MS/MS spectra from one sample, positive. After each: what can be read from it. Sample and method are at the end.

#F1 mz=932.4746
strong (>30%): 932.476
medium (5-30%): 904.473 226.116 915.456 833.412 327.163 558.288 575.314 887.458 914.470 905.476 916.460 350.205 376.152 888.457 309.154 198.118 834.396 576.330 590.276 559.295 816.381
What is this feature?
Mass differences fit NH3 to 915.456, H2O to 914.470, CH3NO to 887.458. Elutes at 3.4 min.

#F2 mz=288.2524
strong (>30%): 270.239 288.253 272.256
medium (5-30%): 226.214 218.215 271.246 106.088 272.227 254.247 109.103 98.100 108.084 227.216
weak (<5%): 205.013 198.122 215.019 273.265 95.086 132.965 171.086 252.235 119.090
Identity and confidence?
Ion formula probably C16H34NO3+. Elutes at 3.6 min.

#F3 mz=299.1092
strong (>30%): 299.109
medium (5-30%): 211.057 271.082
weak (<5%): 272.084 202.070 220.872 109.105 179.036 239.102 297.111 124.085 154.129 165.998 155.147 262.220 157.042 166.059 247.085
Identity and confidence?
Ion formula probably C12H20NaO7+. This scan alone may not settle the call. Elutes at 4.0 min.

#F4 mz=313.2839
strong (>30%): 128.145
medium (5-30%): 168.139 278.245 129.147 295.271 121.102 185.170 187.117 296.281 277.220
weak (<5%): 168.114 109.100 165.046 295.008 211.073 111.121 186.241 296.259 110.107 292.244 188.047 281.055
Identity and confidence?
Ion formula probably C18H37N2O2+. Elutes at 4.1 min.
Peak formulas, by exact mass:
  109.100 C8H13+
  121.102 C9H13+
  128.145 C8H18N+
  168.139 C10H18NO+
  296.259 C18H34NO2+ (NH3 lost)

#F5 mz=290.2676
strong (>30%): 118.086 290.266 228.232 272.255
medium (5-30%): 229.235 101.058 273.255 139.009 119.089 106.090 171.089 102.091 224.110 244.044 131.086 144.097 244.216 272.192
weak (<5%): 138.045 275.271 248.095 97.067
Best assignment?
By mass alone: 118.086 C5H12NO2+. Elutes at 4.4 min.

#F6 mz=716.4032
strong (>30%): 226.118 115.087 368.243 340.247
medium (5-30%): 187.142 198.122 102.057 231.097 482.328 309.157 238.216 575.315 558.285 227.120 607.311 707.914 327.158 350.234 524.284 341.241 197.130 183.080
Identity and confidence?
By mass alone: 115.087 C5H11N2O+, 102.057 C4H8NO2+. Elutes at 4.4 min.

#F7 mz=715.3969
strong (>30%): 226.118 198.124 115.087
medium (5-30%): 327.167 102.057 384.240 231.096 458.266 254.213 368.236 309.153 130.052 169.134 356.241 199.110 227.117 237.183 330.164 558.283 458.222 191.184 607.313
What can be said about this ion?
By mass alone: 115.087 C5H11N2O+, 102.057 C4H8NO2+. Elutes at 4.6 min.

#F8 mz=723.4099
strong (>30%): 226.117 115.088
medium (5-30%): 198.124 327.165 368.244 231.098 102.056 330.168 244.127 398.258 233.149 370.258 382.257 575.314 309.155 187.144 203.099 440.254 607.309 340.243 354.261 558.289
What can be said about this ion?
By mass alone: 115.088 C5H11N2O+, 102.056 C4H8NO2+. Elutes at 4.7 min.

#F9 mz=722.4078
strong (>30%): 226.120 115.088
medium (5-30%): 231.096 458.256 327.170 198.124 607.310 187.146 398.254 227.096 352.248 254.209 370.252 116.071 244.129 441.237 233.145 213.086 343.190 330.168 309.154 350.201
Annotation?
By mass alone: 116.071 C5H10NO2+, 115.088 C5H11N2O+. Elutes at 4.7 min.

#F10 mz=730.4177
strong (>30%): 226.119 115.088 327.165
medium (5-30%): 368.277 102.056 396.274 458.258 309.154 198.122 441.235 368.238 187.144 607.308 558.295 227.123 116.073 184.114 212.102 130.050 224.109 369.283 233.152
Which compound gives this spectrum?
By mass alone: 130.050 C5H8NO3+, 115.088 C5H11N2O+, 102.056 C4H8NO2+. Elutes at 4.7 min.

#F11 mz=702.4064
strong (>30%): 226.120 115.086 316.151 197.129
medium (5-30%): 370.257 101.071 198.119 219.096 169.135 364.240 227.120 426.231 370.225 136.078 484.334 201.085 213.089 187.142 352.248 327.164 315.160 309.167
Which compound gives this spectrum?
By mass alone: 169.135 C9H17N2O+, 115.086 C5H11N2O+, 101.071 C4H9N2O+. Elutes at 4.7 min.

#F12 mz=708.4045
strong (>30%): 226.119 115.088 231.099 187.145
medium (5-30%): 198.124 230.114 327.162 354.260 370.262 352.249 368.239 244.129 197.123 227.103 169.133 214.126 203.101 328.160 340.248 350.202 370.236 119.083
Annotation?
By mass alone: 115.088 C5H11N2O+. Elutes at 4.8 min.

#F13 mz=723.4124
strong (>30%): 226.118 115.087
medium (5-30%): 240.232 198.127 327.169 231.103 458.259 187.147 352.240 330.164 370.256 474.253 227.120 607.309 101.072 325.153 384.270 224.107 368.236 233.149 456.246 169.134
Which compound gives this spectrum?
By mass alone: 115.087 C5H11N2O+, 101.072 C4H9N2O+. Elutes at 4.9 min.

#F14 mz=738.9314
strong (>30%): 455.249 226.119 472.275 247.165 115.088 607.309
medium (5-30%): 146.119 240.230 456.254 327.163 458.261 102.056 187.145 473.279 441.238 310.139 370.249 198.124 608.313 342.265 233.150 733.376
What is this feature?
By mass alone: 115.088 C5H11N2O+, 102.056 C4H8NO2+. Elutes at 4.9 min.

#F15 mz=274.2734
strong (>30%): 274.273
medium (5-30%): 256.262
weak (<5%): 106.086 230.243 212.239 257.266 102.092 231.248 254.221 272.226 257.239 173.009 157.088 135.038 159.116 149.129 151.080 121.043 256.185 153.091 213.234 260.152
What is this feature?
Ion formula probably C16H36NO2+. This scan alone may not settle the call. Elutes at 4.9 min.
Peak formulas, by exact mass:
  102.092 C5H12NO+
  106.086 C4H12NO2+
  212.239 C14H30N+ (C2H6O2 lost)
  256.262 C16H34NO+ (H2O lost)
  274.273 C16H36NO2+ (precursor)

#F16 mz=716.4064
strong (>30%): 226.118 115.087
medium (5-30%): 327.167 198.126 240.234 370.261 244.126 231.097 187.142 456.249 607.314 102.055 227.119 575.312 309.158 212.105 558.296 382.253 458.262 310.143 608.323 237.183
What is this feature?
By mass alone: 115.087 C5H11N2O+, 102.055 C4H8NO2+. Elutes at 5.0 min.

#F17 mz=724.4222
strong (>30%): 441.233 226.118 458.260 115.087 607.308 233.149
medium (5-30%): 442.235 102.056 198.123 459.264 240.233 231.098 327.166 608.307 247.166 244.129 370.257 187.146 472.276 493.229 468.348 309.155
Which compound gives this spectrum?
By mass alone: 115.087 C5H11N2O+, 102.056 C4H8NO2+. Elutes at 5.0 min.

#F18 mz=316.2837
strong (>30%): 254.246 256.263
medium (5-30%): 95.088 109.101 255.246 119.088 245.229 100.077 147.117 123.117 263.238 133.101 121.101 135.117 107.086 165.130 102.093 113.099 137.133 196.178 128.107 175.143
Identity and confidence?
Ion formula probably C18H38NO3+. Elutes at 5.1 min.
Peak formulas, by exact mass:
  100.077 C5H10NO+
  102.093 C5H12NO+
  107.086 C8H11+
  109.101 C8H13+
  121.101 C9H13+
  123.117 C9H15+
  128.107 C7H14NO+
  133.101 C10H13+
  135.117 C10H15+
  137.133 C10H17+
  147.117 C11H15+
  245.229 C18H29+ (H9NO3 lost)
  254.246 C16H32NO+ (C2H6O2 lost)
  256.263 C16H34NO+ (C2H4O2 lost)
  263.238 C18H31O+ (2 H2O + NH3 lost)

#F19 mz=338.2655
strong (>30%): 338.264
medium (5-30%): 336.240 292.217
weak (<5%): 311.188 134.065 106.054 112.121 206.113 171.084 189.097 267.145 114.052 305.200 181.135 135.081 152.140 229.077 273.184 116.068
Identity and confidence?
Ion formula probably C18H37NNaO3+. Another ion of the same compound would help confirm this. Elutes at 5.1 min.

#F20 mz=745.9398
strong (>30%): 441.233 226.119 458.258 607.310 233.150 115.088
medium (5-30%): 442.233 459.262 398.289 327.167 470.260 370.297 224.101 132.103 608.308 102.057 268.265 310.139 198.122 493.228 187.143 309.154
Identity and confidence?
By mass alone: 132.103 C6H14NO2+, 115.088 C5H11N2O+. Elutes at 5.1 min.

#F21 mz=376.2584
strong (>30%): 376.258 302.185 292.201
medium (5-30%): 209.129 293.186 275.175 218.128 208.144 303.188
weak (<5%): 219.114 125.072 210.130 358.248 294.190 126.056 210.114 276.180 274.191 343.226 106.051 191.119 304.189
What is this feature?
[M+H]+ of C21H33N3O3, probably CC(C)(C)C(=O)Nc1cc(NC(=O)C(C)(C)C)cc(NC(=O)C(C)(C)C)c1. Elutes at 5.2 min.
Structure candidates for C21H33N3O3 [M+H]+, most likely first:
  CC(C)(C)C(=O)Nc1cc(NC(=O)C(C)(C)C)cc(NC(=O)C(C)(C)C)c1, p=0.71
  not listed, p=0.29
Peak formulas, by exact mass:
  125.072 C6H9N2O+
  126.056 C6H8NO2+
  208.144 C11H18N3O+
  209.129 C11H17N2O2+
  210.114 C11H16NO3+
  218.128 C12H16N3O+
  219.114 C12H15N2O2+
  274.191 C16H24N3O+
  275.175 C16H23N2O2+
  292.201 C16H26N3O2+ (C5H8O lost)
  293.186 C16H25N2O3+ (C5H9N lost)
  302.185 C17H24N3O2+ (C4H10O lost)
  358.248 C21H32N3O2+ (H2O lost)
  376.258 C21H34N3O3+ (precursor)

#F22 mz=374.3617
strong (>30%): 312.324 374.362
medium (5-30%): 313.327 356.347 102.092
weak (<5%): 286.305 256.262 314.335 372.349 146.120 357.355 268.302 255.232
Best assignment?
[M+H]+ of C22H47NO3; a weak lead is 2-[hexadecyl-[2-(2-hydroxyethoxy)ethyl]amino]ethanol, CCCCCCCCCCCCCCCCN(CCO)CCOCCO or something close to it. Class: Organonitrogen compounds. Elutes at 6.1 min.
Structure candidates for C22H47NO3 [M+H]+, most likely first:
  2-[hexadecyl-[2-(2-hydroxyethoxy)ethyl]amino]ethanol, CCCCCCCCCCCCCCCCN(CCO)CCOCCO, p=0.70
  not listed, p=0.30
Peak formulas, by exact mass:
  102.092 C5H12NO+
  312.324 C20H42NO+ (C2H6O2 lost)
  374.362 C22H48NO3+ (precursor)

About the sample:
Source: Bacillus subtilis
MS platform: maXis
Material: fengycin
Strain: EA-CB0015
Run type: standard
Title: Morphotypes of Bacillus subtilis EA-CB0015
